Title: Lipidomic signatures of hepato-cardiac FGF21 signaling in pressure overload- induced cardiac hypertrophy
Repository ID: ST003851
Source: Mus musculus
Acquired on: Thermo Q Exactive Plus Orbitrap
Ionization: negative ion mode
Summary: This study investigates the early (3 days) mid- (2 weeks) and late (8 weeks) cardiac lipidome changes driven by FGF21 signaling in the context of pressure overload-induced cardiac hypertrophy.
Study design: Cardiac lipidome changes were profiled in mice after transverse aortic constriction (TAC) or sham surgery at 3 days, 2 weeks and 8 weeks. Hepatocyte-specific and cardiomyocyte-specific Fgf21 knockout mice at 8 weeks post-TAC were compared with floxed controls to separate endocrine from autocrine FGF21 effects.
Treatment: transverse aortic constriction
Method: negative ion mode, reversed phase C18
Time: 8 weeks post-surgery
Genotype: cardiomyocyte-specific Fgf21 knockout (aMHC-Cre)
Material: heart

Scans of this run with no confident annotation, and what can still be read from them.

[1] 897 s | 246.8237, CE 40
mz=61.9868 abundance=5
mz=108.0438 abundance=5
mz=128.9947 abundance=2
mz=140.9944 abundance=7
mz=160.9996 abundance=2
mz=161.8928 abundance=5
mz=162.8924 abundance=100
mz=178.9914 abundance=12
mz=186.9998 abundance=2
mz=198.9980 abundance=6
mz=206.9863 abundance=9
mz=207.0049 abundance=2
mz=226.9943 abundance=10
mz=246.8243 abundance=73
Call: Likely inorganic or metal-containing ion. A better scan would help confirm this. Estimated probability 0.78.

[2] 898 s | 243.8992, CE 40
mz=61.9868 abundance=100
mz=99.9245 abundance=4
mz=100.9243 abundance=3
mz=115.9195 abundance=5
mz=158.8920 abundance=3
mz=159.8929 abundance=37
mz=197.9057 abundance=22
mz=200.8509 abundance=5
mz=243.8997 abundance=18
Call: Likely inorganic or metal-containing ion. A better scan would help confirm this. Estimated probability 0.78.

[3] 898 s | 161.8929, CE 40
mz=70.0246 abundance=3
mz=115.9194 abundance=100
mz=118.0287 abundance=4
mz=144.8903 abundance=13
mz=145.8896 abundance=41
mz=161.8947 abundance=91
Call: Likely inorganic or metal-containing ion. Estimated probability 0.80. The spectrum may be mixed.
